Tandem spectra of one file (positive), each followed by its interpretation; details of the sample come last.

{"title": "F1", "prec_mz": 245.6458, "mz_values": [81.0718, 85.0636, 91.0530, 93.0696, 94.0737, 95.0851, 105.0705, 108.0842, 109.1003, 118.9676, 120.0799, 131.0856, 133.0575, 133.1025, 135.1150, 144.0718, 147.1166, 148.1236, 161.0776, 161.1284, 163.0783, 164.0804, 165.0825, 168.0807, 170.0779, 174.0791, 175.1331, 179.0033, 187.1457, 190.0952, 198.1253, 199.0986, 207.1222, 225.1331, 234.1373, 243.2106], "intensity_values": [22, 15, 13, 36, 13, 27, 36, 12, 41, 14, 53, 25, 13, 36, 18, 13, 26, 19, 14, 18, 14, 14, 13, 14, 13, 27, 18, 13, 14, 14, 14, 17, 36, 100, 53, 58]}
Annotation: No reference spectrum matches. No confident formula. tR 5.9 min.

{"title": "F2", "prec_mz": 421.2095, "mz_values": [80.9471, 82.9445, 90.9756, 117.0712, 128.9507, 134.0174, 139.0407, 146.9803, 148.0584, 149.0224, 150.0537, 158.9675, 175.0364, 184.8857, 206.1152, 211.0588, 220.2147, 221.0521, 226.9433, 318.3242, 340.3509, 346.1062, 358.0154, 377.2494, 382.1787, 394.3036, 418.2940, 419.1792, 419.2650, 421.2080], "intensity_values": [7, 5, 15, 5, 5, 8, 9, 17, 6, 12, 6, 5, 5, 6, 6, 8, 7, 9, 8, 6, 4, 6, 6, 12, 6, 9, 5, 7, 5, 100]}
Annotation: Tentative composition C23H30N2NaO4+. A better scan would help confirm this. tR 6.6 min.

{"title": "F3", "prec_mz": 415.2817, "mz_values": [81.0702, 95.0837, 107.0843, 109.0996, 119.0863, 121.0991, 131.0860, 133.1017, 135.1175, 147.1154, 149.1342, 161.1311, 162.1348, 163.1488, 167.1065, 175.1453, 187.1468, 189.1631, 195.1368, 201.1683, 207.1401, 215.1826, 221.1511, 223.1688, 229.1566, 243.2123, 247.1698, 250.1915, 261.1825, 289.2145, 339.2700, 357.2785, 358.2803, 395.2255, 413.2352, 415.2827], "intensity_values": [2, 4, 2, 3, 3, 3, 2, 4, 4, 5, 2, 2, 2, 3, 2, 2, 2, 2, 3, 2, 2, 4, 1, 1, 2, 2, 5, 2, 3, 2, 3, 18, 4, 3, 8, 100], "assignment": ["C6H9+", "", "", "", "C9H11+", "", "C10H11+", "C10H13+", "C10H15+", "", "", "", "", "C12H19+", "C10H15O2+", "", "", "C14H21+", "C12H19O2+", "", "", "", "C12H22NaO2+ loss of C12H18O2", "C14H23O2+ loss of C10H17NaO2", "C14H22NaO+ loss of C10H18O3", "", "C16H23O2+ loss of C8H17NaO2", "", "C15H26NaO2+ loss of C9H14O2", "", "C24H35O+ loss of H5NaO3", "", "", "", "", "precursor"]}
Annotation: [M+Na]+ of C24H40O4; probably Deoxycholic acid, CC(CCC(=O)O)C1CCC2C3CCC4CC(O)CCC4(C)C3CC(O)C12C or a near isomer. Likely class: Steroids and steroid derivatives. tR 5.9 min.
Chance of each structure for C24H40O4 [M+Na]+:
  Deoxycholic acid, CC(CCC(=O)O)C1CCC2C3CCC4CC(O)CCC4(C)C3CC(O)C12C, p=0.18
  CC(CCC(=O)O)C1CCC2C3CCC4CC(O)CCC4(C)C3C(O)CC12C, p=0.06
  CC(CCC(=O)O)C1CC(O)C2C3CCC4CC(O)CCC4(C)C3CCC12C, p=0.06
  Isodeoxycholic acid, CC(CCC(=O)O)C1CCC2C3C(O)CC4CCCCC4(C)C3CC(O)C12C, p=0.05
  COC(=O)CC(C)C1CCC2C3C(O)CC4CC(O)CCC4(C)C3CCC12C, p=0.04
  not listed, p=0.61

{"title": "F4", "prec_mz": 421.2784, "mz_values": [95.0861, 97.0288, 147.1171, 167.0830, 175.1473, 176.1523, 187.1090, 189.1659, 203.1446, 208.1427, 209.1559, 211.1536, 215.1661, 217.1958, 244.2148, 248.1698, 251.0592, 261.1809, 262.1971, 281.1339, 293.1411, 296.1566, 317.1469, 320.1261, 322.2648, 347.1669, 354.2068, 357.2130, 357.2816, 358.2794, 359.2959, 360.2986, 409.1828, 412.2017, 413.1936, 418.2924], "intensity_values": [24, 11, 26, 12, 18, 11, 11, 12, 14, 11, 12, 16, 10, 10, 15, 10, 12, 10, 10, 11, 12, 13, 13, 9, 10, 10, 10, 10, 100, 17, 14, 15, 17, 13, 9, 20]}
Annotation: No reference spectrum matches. No confident formula. Fragments with one fitting formula: 147.1171 C11H15+, 97.0288 C5H5O2+, 95.0861 C7H11+. tR 5.9 min.

{"title": "F5", "prec_mz": 484.4707, "mz_values": [85.0983, 88.0740, 113.0586, 128.9523, 140.9575, 186.9005, 200.9532, 228.2334, 229.2390, 230.2403, 240.2686, 246.2345, 250.1714, 255.2348, 256.2336, 256.2633, 261.1376, 280.1598, 283.2634, 284.2693, 285.2633, 311.3014, 312.3206, 317.2795, 337.1326, 347.0213, 348.7848, 396.3867, 437.2691, 439.2711, 474.8820, 481.3459], "intensity_values": [12, 9, 7, 5, 4, 7, 5, 100, 14, 9, 7, 18, 4, 15, 11, 22, 9, 5, 53, 17, 10, 6, 8, 8, 5, 5, 6, 5, 24, 9, 5, 14], "assignment": ["", "", "", "", "", "", "", "C14H30NO+", "", "", "C16H34N+", "C18H30+•", "", "", "", "C16H34NO+", "", "", "C18H35O2+", "", "", "", "", "", "", "", "", "", "", "", "", ""]}
Annotation: The ion is C30H62NO3+. A better scan would help confirm this. tR 6.6 min.

{"title": "F6", "prec_mz": 338.3415, "mz_values": [81.0673, 83.0514, 83.0853, 84.0524, 84.9592, 85.1025, 86.0570, 88.0753, 95.0845, 97.0640, 97.1006, 100.0743, 107.0848, 109.1013, 111.0795, 111.1193, 114.0916, 121.1019, 122.1026, 125.0934, 128.1056, 135.1156, 139.1127, 149.1296, 173.1313, 174.0529, 177.1580, 191.1785, 203.0631, 229.0840, 235.1672, 294.3212, 303.3046, 321.2549, 321.2856, 321.3152], "intensity_values": [30, 8, 100, 8, 9, 9, 28, 12, 37, 22, 74, 33, 36, 31, 44, 30, 40, 42, 14, 10, 28, 14, 10, 25, 8, 11, 8, 10, 10, 13, 9, 8, 13, 15, 8, 25], "assignment": ["", "", "C6H11+", "", "", "", "", "C4H10NO+", "C7H11+", "C6H9O+", "C7H13+", "", "C8H11+", "C8H13+", "C7H11O+", "", "C6H12NO+", "C9H13+", "", "", "", "", "C9H15O+ loss of C13H29N", "", "", "", "", "", "", "", "", "", "C22H39+ loss of H2O + NH3", "", "", "C22H41O+ loss of NH3"]}
Annotation: A weak lead: FA 22:1 amide, C22H43NO, [M+H]+. tR 6.3 min.

{"title": "F7", "prec_mz": 417.2400, "mz_values": [79.0519, 106.0673, 107.0832, 111.1154, 119.0826, 121.0646, 149.0206, 150.0555, 192.0254, 206.1174, 247.1635, 287.1095, 305.1351, 312.2954, 388.2487, 391.0064, 415.2545, 415.2847], "intensity_values": [7, 15, 9, 9, 17, 12, 11, 100, 8, 18, 11, 9, 9, 8, 5, 8, 12, 14], "assignment": ["", "", "", "", "", "C8H9O+", "", "C8H8NO2+", "", "C12H16NO2+", "", "", "", "", "", "", "", ""]}
Annotation: Tentative composition C23H33N2O5+. A better scan would help confirm this. tR 6.6 min.

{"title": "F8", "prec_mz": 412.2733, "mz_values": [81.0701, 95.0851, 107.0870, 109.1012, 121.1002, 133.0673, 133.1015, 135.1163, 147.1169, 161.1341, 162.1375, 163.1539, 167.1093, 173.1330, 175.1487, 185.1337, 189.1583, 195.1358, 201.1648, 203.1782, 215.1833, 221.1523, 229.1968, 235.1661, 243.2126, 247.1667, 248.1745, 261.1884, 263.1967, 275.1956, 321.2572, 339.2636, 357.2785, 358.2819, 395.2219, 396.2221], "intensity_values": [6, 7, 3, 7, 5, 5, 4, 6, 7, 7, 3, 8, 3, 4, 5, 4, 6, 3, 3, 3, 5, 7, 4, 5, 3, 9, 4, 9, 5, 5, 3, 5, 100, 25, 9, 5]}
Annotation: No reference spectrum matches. No confident formula. Fragments with one fitting formula: 147.1169 C11H15+, 135.1163 C10H15+, 109.1012 C8H13+, 95.0851 C7H11+, 81.0701 C6H9+. tR 5.9 min.

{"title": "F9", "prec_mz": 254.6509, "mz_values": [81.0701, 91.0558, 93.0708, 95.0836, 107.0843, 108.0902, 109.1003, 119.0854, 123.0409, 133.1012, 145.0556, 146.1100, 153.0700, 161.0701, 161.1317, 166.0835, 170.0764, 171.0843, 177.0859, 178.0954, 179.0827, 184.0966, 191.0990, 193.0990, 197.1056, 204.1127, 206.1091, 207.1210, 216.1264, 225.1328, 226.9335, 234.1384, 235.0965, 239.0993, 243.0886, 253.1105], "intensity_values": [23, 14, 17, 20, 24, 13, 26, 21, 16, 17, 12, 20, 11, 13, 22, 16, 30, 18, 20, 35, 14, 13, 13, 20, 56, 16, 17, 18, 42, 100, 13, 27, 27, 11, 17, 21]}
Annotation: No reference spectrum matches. No confident formula. tR 6.0 min.

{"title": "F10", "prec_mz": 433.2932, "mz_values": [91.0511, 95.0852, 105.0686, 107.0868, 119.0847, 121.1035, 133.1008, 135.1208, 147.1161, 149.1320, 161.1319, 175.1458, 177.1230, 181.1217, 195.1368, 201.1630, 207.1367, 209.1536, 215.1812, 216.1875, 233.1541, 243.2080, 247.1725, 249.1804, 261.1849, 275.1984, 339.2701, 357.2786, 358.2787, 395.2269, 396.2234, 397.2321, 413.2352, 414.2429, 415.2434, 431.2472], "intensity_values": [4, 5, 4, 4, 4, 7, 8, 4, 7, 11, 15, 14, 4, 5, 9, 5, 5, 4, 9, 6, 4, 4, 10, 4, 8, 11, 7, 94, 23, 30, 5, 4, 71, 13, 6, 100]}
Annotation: The ion is C24H42NaO5+. Another ion of the same compound would help confirm this. Much of the strong signal is not assigned to this ion. tR 5.9 min.

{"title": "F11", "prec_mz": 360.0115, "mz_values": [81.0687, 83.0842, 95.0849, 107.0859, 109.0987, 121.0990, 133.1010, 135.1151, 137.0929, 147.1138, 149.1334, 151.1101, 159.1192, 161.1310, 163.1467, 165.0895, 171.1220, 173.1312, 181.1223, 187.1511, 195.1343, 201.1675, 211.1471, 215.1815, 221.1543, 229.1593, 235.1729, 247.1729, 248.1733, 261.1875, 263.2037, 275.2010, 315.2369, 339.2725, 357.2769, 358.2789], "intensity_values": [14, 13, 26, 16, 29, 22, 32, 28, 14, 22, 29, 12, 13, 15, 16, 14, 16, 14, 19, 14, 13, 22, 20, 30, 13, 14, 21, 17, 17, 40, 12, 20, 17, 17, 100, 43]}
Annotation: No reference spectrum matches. No confident formula. Fragments with one fitting formula: 149.1334 C11H17+, 133.1010 C10H13+, 107.0859 C8H11+, 95.0849 C7H11+. tR 6.1 min.

{"title": "F12", "prec_mz": 298.3480, "mz_values": [84.9579, 102.1292, 115.0065, 121.0638, 131.0892, 133.1004, 149.0182, 165.0506, 166.9802, 182.0716, 186.2210, 187.2234, 194.0668, 196.0847, 196.9794, 197.0526, 198.0296, 204.9253, 209.0443, 212.9642, 213.1662, 214.9325, 216.9430, 231.0025, 243.0787, 257.2443, 282.2824, 284.0979, 298.3457], "intensity_values": [6, 7, 7, 5, 8, 7, 6, 5, 6, 7, 100, 16, 10, 5, 8, 6, 7, 6, 7, 4, 7, 9, 6, 8, 7, 6, 8, 6, 97], "assignment": ["", "", "", "", "", "", "", "", "", "", "C12H28N+ loss of C8H16", "", "", "", "", "", "", "", "", "", "", "", "", "", "", "", "", "", "precursor"]}
Annotation: Tentative composition C20H44N+. tR 5.8 min.

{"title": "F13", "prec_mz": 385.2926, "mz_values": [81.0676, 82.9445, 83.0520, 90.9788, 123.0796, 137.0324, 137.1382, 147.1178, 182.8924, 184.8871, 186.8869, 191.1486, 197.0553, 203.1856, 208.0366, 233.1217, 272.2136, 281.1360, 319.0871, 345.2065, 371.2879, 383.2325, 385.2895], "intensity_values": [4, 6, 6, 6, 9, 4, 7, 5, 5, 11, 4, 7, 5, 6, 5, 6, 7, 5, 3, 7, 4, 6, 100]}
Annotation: Reads as siloxane background ion. A better scan would help confirm this. tR 6.7 min.

{"title": "F14", "prec_mz": 638.4742, "mz_values": [80.9464, 90.9748, 158.9652, 184.8883, 200.9531, 218.9205, 226.9483, 227.0475, 227.1708, 245.0822, 254.9012, 261.0977, 281.0910, 294.8426, 295.9543, 296.8930, 297.2481, 298.1220, 301.1420, 302.1458, 303.1414, 329.2031, 352.8303, 357.0679, 360.3282, 363.1473, 383.1600, 396.1765, 432.8336, 434.9587, 437.2705, 503.9739, 505.2916, 506.2499, 604.4205, 635.4278], "intensity_values": [9, 6, 11, 4, 6, 4, 4, 7, 5, 5, 5, 6, 4, 6, 6, 5, 6, 4, 100, 24, 5, 5, 5, 5, 6, 4, 5, 4, 5, 4, 9, 4, 7, 11, 7, 12], "assignment": ["", "", "", "", "", "", "", "C10H12O4P+", "", "", "", "", "", "", "", "", "", "", "", "", "", "", "", "", "", "", "", "", "", "", "", "", "", "", "", ""]}
Annotation: Tentative composition C33H69NO8P+. A better scan would help confirm this. tR 6.5 min.

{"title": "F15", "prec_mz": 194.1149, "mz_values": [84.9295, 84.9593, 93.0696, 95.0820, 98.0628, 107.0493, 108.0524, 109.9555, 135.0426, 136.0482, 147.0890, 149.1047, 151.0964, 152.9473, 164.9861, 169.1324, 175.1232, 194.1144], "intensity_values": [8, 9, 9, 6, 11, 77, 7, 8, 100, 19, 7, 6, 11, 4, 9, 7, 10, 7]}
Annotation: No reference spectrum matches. No confident formula. tR 5.5 min.

{"title": "F16", "prec_mz": 356.2973, "mz_values": [81.0690, 93.0681, 95.0846, 101.0602, 105.0695, 107.0850, 109.1008, 119.0854, 121.1006, 131.0862, 133.1004, 135.0810, 135.1168, 145.1022, 147.1167, 149.1329, 159.1144, 161.1329, 163.1474, 175.1479, 176.1530, 177.1266, 187.1488, 189.1626, 195.1376, 201.1639, 202.1670, 211.1483, 215.1806, 221.1542, 225.1658, 235.1706, 247.1676, 261.1874, 275.1983, 321.2586], "intensity_values": [57, 41, 76, 19, 66, 97, 90, 93, 58, 29, 81, 20, 100, 25, 65, 69, 36, 56, 24, 49, 21, 24, 35, 33, 44, 37, 20, 22, 68, 25, 21, 19, 35, 23, 22, 19], "assignment": ["C6H9+", "", "C7H11+", "", "C8H9+", "C8H11+", "C8H13+", "C9H11+", "C9H13+", "C10H11+", "C10H13+", "C9H11O+", "C10H15+", "", "C11H15+", "C11H17+", "", "C12H17+ loss of C12H21NO", "C12H19+ loss of C12H19NO", "C13H19+ loss of C11H19NO", "", "C12H17O+ loss of C12H21N", "C14H19+ loss of C10H19NO", "C14H21+ loss of C10H17NO", "", "C15H21+ loss of C9H17NO", "", "C16H19+ loss of C8H19NO", "C16H23+ loss of C8H15NO", "", "", "", "", "", "", "C24H33+ loss of H2O + NH3"]}
Annotation: Tentative composition C24H38NO+. A better scan would help confirm this. tR 6.0 min.

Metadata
Source: Cutibacterium acnes
Mass spectrometer: maXis
Preparation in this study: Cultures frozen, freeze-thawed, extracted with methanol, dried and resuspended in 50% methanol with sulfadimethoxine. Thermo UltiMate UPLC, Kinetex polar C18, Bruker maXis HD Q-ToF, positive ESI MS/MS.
This injection: strain: Propionibacterium acnes HL050PA2; method: polar C18 reverse phase, positive ESI, maXis Q-ToF; time: 72 h anaerobic incubation; extract: methanol; material: bacterial culture; medium: reinforced clostridial medium with bile salts
Data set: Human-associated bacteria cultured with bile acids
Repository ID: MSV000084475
